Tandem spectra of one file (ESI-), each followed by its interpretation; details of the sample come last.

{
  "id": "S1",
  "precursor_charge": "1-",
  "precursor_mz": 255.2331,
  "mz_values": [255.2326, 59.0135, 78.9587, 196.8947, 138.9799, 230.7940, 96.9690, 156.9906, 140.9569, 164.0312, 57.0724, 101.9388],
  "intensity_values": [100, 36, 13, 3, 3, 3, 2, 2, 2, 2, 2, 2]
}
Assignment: Best ion formula, uncertain: C16H31O2-. (p = 0.64). RT 376 s. Collision energy 35.
Peaks: 59.0135 C2H3O2- | 255.2326 precursor

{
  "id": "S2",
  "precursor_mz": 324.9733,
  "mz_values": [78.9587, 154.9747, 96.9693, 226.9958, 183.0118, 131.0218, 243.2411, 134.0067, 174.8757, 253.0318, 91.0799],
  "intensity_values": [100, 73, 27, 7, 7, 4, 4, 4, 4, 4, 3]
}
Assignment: Reads as inorganic or metal-containing ion. (p = 0.80). RT 380 s. Collision energy 35.

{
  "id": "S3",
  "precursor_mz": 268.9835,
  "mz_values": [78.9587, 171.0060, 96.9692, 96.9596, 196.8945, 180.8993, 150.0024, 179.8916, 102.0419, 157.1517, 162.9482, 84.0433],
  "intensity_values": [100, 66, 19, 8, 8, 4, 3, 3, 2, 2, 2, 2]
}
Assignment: Reads as inorganic or metal-containing ion. (p = 0.80). RT 380 s. Collision energy 35.

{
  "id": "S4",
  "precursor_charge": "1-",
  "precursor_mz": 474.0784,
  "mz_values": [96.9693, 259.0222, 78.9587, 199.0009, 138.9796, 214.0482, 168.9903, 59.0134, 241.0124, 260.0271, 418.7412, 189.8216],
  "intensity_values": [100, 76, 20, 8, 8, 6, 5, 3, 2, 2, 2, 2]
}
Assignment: Tentative formulas, best first: C23H21ClNO6S-, score 0.08. RT 385 s. Collision energy 35.

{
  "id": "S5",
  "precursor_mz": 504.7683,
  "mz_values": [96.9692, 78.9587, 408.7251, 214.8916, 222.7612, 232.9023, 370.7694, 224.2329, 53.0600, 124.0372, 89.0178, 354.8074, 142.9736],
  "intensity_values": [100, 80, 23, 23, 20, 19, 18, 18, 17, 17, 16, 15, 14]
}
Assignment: Reads as inorganic or metal-containing ion. (p = 0.65). RT 396 s. Collision energy 35.

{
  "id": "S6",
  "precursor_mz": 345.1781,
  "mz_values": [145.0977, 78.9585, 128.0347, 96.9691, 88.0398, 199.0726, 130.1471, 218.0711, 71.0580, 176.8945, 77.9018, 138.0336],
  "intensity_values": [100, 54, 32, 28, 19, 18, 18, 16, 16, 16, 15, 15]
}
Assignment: Not annotated. RT 408 s. Collision energy 35.

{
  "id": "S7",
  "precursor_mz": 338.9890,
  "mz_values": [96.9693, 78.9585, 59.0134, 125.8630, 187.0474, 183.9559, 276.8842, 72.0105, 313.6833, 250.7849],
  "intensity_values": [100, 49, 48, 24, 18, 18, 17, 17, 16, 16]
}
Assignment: C6H13O12P2-; most likely C6H14O12P2 as [M-H]-. No structure assigned. Class: Organooxygen compounds. (p = 0.75). RT 492 s. Collision energy 35.
Peaks: 59.0134 C2H3O2- | 78.9585 O3P- | 96.9693 H2O4P-
Candidates for C6H14O12P2 [M-H]-, with the chance of each: 1,6-di-O-phosphono-fructose, O=C(COP(=O)(O)O)C(O)C(O)C(O)COP(=O)(O)O: 0.23 | Fosfructose, O=P(O)(O)OCC1OC(O)(COP(=O)(O)O)C(O)C1O: 0.11 | Glucose-1,6-diphosphate, O=P(O)(O)OCC1OC(OP(=O)(O)O)C(O)C(O)C1O: 0.09 | Fructose 2,6-bisphosphate, O=P(O)(O)OCC1OC(CO)(OP(=O)(O)O)C(O)C1O: 0.05 | something else: 0.52

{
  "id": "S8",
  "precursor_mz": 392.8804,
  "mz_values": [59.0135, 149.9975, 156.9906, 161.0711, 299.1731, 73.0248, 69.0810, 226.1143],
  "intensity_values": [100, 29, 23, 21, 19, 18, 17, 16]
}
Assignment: No annotation. RT 699 s. Collision energy 35.

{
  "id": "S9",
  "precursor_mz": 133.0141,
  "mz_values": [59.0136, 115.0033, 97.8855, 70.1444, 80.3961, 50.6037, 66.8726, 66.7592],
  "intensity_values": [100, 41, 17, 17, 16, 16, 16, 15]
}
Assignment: The ion is C4H5O5-. (p = 1.00) The spectrum may be mixed. RT 821 s. Collision energy 35.
Peaks: 59.0136 C2H3O2- (C2H2O3 lost) | 115.0033 C4H3O4- (H2O lost)

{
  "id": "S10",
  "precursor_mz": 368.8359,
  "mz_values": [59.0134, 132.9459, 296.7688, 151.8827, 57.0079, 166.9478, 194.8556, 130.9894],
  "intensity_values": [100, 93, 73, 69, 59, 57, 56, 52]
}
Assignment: Reads as inorganic or metal-containing ion. (p = 0.65). RT 871 s. Collision energy 35.

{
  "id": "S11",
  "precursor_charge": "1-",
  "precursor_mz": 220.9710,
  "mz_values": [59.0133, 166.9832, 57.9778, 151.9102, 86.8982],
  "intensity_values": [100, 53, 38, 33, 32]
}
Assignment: Reads as inorganic or metal-containing ion. (p = 0.65). RT 892 s. Collision energy 35.

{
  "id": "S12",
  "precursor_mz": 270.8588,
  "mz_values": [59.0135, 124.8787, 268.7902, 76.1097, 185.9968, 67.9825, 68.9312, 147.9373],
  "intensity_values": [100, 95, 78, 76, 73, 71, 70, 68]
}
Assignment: Reads as inorganic or metal-containing ion. (p = 0.65). RT 1055 s. Collision energy 35.

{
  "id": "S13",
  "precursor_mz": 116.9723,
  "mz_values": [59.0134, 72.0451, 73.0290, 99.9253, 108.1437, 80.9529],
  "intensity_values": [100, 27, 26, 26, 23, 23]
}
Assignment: Unknown. RT 1079 s. Collision energy 35.

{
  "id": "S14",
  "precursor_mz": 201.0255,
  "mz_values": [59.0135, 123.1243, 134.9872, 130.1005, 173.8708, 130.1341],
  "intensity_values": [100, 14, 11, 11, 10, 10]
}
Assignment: Unassigned. RT 1095 s. Collision energy 35.

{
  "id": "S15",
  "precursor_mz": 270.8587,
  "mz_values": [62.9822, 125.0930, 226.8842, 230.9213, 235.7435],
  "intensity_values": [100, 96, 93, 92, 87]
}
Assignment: Reads as inorganic or metal-containing ion. (p = 0.65). RT 1113 s. Collision energy 35.

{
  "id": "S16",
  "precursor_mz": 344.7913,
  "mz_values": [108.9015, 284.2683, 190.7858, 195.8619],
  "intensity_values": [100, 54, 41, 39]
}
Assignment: Reads as inorganic or metal-containing ion. (p = 0.65). RT 1200 s. Collision energy 35.

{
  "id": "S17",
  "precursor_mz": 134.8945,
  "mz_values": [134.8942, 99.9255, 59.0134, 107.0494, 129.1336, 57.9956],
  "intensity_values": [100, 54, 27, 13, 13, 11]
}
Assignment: No confident match or formula. The spectrum may be mixed. RT 1202 s. Collision energy 35.

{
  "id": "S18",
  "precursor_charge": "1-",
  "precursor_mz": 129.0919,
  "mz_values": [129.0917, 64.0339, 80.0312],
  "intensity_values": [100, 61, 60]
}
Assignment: Best ion formula, uncertain: C7H13O2-. A better scan would help confirm this. The spectrum may be mixed. RT 1212 s. Collision energy 35.

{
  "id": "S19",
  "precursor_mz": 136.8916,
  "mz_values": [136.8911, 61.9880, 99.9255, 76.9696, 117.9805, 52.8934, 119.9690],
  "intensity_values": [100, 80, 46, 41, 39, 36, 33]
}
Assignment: Reads as inorganic or metal-containing ion. (p = 0.65) The spectrum may be mixed. RT 1221 s. Collision energy 35.

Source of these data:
Organism: Vibrio cholerae
Instrument: Thermo Fusion Orbitrap
Study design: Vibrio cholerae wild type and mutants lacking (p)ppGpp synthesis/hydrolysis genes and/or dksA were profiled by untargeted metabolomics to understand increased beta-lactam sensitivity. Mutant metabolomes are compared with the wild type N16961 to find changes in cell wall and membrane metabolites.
This injection: material: bacterial cells; method: hilic neg; strain: N16961 background
Data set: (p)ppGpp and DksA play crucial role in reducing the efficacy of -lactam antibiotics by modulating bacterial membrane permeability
